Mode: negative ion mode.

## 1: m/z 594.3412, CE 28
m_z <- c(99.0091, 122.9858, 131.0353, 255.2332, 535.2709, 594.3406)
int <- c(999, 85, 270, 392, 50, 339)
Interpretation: Likely the lipid PC 20:1;O2 (C28H54NO10P, [M-H]-). Confidence 0.77. RT 5.2 min.
Peaks:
- 594.3406 C28H53NO10P- precursor
- 535.2709 C25H44O10P- (loss of C3H9N)
- 255.2332 C16H31O2-
- 131.0353 C5H7O4-
- 122.9858 C2H4O4P-
- 99.0091 C4H3O3-

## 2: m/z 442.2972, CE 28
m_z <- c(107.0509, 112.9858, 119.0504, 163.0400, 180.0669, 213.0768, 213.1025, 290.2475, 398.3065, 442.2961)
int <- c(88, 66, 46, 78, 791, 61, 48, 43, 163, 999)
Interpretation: A weak lead: FA 18:2 amide of tyrosine, C27H41NO4, [M-H]-. Confidence 0.68. RT 5.2 min.
Peaks:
- 442.2961 C27H40NO4- precursor
- 398.3065 C26H40NO2- (loss of CO2)
- 180.0669 C9H10NO3-
- 163.0400 C9H7O3-
- 119.0504 C8H7O-
- 107.0509 C7H7O-

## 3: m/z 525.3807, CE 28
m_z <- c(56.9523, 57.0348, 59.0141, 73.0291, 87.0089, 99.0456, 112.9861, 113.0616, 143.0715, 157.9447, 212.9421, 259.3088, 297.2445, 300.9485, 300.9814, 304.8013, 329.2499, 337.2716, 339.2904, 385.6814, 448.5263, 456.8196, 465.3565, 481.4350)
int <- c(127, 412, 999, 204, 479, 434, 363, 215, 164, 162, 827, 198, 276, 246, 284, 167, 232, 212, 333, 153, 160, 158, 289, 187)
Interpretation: Best ion formula, uncertain: C30H53O7-. RT 5.2 min.

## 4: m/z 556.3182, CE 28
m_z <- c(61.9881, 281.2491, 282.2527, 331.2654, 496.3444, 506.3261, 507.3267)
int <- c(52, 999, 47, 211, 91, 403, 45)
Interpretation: A weak lead: LPC 18:1, C26H52NO7P, [M+Cl]-. Confidence 0.55. RT 5.2 min.
Peaks:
- 281.2491 C18H33O2-

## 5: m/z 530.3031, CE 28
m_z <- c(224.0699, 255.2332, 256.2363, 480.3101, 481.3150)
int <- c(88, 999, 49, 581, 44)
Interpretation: Likely the lipid LPC 16:0 (C24H50NO7P, [M+Cl]-). Confidence 0.85. RT 5.2 min.
Peaks:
- 255.2332 C16H31O2-

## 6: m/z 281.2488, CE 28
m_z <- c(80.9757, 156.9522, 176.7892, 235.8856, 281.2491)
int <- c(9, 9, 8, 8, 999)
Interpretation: The ion is C18H33O2-. RT 5.2 min.

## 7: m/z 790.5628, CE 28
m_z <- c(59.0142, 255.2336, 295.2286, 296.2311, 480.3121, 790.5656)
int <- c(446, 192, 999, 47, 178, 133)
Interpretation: Likely formula C42H82NO10P ([M-H]-, ion C42H81NO10P-). Confidence 0.78. RT 5.2 min.
Peaks:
- 790.5656 C42H81NO10P- precursor
- 480.3121 C23H47NO7P-
- 295.2286 C18H31O3-
- 255.2336 C16H31O2-
- 59.0142 C2H3O2-

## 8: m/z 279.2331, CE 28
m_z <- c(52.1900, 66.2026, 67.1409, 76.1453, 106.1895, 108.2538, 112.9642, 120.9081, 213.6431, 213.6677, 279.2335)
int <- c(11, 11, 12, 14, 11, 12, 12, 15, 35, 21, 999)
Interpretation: Best ion formula, uncertain: C18H31O2-. This scan alone may not settle the call. RT 5.2 min.

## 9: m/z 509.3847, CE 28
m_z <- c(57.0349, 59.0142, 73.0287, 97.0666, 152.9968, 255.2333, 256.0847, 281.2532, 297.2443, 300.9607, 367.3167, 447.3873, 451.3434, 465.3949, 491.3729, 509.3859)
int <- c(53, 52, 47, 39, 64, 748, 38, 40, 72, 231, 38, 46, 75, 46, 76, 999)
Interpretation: Best ion formula, uncertain: C30H53O6-. This scan alone may not settle the call. Confidence 0.84. RT 5.2 min.
Peaks:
- 509.3859 C30H53O6- precursor
- 491.3729 C30H51O5- (loss of H2O)
- 465.3949 C29H53O4- (loss of CO2)
- 451.3434 C27H47O5- (loss of C3H6O)
- 297.2443 C18H33O3-
- 255.2333 C16H31O2-
- 97.0666 C6H9O-
- 73.0287 C3H5O2-
- 59.0142 C2H3O2-
- 57.0349 C3H5O-

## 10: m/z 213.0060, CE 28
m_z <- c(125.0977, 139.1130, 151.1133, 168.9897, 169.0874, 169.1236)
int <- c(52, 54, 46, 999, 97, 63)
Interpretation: Not annotated. The spectrum may be mixed. RT 5.3 min.

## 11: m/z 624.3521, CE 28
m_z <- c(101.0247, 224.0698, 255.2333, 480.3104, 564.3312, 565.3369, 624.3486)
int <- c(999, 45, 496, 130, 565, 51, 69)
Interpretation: A weak lead: PC 20:1;O, C28H54NO9P, [M+HCOO]-. Confidence 0.61. RT 5.3 min.
Peaks:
- 624.3486 C29H55NO11P- precursor
- 564.3312 C27H51NO9P- (loss of C2H4O2)
- 480.3104 C23H47NO7P-
- 255.2333 C16H31O2-
- 224.0698 C7H15NO5P-
- 101.0247 C4H5O3-

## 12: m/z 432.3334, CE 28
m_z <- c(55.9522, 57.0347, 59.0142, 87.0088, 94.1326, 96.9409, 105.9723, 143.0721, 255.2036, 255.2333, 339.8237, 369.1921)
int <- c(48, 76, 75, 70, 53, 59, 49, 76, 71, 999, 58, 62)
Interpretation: Best ion formula, uncertain: C23H46NO6-. Confidence 0.79. RT 5.3 min.
Possible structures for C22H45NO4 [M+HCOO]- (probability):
- 0.11 N-[2-[2-(2-hydroxyethoxy)ethoxy]ethyl]hexadecanamide, CCCCCCCCCCCCCCCC(=O)NCCOCCOCCO
- 0.89 something else
Peaks:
- 255.2333 C16H31O2-
- 143.0721 C7H11O3-
- 87.0088 C3H3O3-
- 59.0142 C2H3O2-
- 57.0347 C3H5O-

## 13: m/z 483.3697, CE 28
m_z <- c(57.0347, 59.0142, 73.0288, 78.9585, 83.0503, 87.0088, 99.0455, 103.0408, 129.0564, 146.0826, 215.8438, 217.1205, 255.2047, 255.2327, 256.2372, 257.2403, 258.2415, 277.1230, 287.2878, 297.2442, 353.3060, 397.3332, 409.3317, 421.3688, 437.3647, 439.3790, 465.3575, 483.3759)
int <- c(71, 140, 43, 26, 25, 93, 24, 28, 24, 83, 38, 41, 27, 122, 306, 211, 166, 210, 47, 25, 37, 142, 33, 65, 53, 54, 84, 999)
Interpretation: Neutral losses: CO2 to 439.3790, CH2O2 to 437.3647. Small ions: 146.0826 C6H12NO3-, 129.0564 C6H9O3-, 103.0408 C4H7O3-, 99.0455 C5H7O2-, 87.0088 C3H3O3-, 83.0503 C5H7O-, 59.0142 C2H3O2-, 57.0347 C3H5O-. RT 5.3 min.

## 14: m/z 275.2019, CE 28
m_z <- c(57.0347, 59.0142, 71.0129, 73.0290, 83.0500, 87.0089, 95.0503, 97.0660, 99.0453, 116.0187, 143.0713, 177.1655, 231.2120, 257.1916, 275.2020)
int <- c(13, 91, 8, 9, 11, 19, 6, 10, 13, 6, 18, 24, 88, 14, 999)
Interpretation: A weak lead: FA 18:4, C18H28O2, [M-H]-. Confidence 0.53. RT 5.3 min.
Peaks:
- 275.2020 C18H27O2- precursor
- 257.1916 C18H25O- (loss of H2O)
- 231.2120 C17H27- (loss of CO2)
- 177.1655 C13H21- (loss of C5H6O2)
- 99.0453 C5H7O2-
- 97.0660 C6H9O-
- 95.0503 C6H7O-
- 83.0500 C5H7O-
- 73.0290 C3H5O2-
- 59.0142 C2H3O2-
- 57.0347 C3H5O-

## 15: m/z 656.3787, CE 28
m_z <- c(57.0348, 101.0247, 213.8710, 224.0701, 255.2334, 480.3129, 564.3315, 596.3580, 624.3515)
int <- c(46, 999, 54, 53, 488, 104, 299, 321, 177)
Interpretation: A weak lead: PC 21:0;O2, C29H58NO10P, [M+HCOO]-. Confidence 0.61. RT 5.3 min.
Peaks:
- 624.3515 C29H55NO11P- (loss of CH4O)
- 596.3580 C28H55NO10P- (loss of C2H4O2)
- 564.3315 C27H51NO9P- (loss of C3H8O3)
- 255.2334 C16H31O2-
- 224.0701 C7H15NO5P-
- 101.0247 C4H5O3-
- 57.0348 C3H5O-

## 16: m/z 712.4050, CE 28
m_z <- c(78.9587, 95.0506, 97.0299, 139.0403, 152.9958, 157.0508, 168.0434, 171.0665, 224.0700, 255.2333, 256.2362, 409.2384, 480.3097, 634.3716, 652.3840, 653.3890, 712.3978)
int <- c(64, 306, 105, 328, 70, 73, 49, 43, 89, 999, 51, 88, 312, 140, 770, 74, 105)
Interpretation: Likely formula C32H62NO11P ([M+HCOO]-, ion C33H63NO13P-). Confidence 0.75. RT 5.3 min.
Peaks:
- 712.3978 C33H63NO13P- precursor
- 652.3840 C31H59NO11P- (loss of C2H4O2)
- 634.3716 C31H57NO10P- (loss of C2H6O3)
- 480.3097 C23H47NO7P-
- 409.2384 C19H38O7P-
- 255.2333 C16H31O2-
- 224.0700 C7H15NO5P-
- 171.0665 C8H11O4-
- 168.0434 C4H11NO4P-
- 157.0508 C7H9O4-
- 152.9958 C3H6O5P-
- 139.0403 C7H7O3-
- 97.0299 C5H5O2-
- 95.0506 C6H7O-
- 78.9587 O3P-

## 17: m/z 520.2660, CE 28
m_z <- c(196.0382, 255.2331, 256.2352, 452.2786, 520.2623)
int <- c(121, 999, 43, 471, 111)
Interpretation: Best ion formula, uncertain: C22H44NNaO9P-. Another ion of the same compound would help confirm this. Confidence 0.79. RT 5.4 min.
Peaks:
- 520.2623 C22H44NNaO9P- precursor
- 452.2786 C21H43NO7P- (loss of CHNaO2)
- 255.2331 C16H31O2-

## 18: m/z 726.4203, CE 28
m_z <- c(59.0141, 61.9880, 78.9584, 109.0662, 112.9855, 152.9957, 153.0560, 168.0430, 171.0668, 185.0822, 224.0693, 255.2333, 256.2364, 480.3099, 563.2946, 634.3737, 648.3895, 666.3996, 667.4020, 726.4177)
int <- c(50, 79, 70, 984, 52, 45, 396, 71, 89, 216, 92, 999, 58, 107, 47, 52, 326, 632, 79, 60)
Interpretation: Neutral losses: C2H4O2 to 666.3996. Small ions: 153.0560 C8H9O3-, 109.0662 C7H9O-. RT 5.4 min.

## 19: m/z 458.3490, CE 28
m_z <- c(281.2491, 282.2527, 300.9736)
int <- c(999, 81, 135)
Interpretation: Candidate ion formulas, none certain: C25H48NO6- (55% of fragment height). If right, neutral C25H49NO6, [M-H]-. RT 5.4 min.

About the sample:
Sample origin: Mus musculus
Mass spectrometer: Thermo Q Exactive HF hybrid Orbitrap
Study design: Lipidomics of liver from wild-type and Cyp2c44 knockout mice on standard chow, testing whether loss of the epoxygenase changes hepatic lipid and fatty acid levels. Liver homogenates were analysed in positive and negative ionisation modes.
Sample metadata: medium: standard chow diet; material: liver
Project: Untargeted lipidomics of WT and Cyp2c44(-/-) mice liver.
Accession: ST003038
